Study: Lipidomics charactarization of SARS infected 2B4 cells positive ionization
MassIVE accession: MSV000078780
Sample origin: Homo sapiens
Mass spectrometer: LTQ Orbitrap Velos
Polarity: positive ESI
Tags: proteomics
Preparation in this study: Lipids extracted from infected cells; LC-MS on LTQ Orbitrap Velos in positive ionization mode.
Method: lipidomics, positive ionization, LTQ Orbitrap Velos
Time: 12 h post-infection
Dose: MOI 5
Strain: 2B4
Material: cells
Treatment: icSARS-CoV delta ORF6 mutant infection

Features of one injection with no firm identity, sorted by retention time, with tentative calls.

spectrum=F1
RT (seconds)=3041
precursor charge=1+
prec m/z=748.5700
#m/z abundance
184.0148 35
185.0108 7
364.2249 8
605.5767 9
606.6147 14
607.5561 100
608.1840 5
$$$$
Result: Formula candidates: C41H84NO6P2+, score 0.41. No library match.

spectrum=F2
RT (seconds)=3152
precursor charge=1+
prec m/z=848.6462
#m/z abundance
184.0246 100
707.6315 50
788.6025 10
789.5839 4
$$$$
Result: Best ion formula, uncertain: C50H91NO7P+.

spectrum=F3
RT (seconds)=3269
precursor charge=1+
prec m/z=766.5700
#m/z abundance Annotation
184.0052 59
378.2629 4 C22H36NO4+
406.2794 11
526.3391 6
586.6277 4
625.5442 100
707.5222 16 C41H74NO6P+•
723.5223 6
749.5259 4
$$$$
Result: Best ion formula, uncertain: C44H81NO7P+.

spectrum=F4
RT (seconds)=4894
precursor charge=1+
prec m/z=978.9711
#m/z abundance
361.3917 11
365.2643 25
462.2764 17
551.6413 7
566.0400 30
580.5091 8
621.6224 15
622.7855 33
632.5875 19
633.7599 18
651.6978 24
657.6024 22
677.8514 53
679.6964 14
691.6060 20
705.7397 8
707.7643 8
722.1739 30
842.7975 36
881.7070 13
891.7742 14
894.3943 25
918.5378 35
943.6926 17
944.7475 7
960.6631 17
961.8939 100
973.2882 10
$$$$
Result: Best ion formula, uncertain: C63H128NO5+. Much of the strong signal is not assigned to this ion.

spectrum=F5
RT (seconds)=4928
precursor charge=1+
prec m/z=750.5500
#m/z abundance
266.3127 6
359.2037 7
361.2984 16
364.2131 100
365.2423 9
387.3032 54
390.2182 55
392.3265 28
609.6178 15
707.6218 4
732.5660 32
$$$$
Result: Formula candidates: C40H82NO7P2+, score 0.59. Top candidate: [M+H]+ of C40H81NO7P2. Under C40H82NO7P2+: main product ions: 392.3265 C21H47NO3P+, 387.3032 C29H39+, 364.2131 C17H36NO3P2+. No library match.

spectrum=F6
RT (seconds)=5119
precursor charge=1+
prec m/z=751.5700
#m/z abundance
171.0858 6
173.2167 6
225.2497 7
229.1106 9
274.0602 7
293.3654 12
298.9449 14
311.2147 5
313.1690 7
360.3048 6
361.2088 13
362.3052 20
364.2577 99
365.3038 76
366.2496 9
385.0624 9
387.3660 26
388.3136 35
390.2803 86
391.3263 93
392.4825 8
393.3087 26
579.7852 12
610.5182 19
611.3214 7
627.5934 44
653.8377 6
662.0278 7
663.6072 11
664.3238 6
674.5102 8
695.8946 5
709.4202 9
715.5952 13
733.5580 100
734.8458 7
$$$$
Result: Mass differences fit H2O to 733.5580, HCl to 715.5952. Small ions: 171.0858 C6H11N4O2+. No formula scored well. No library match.
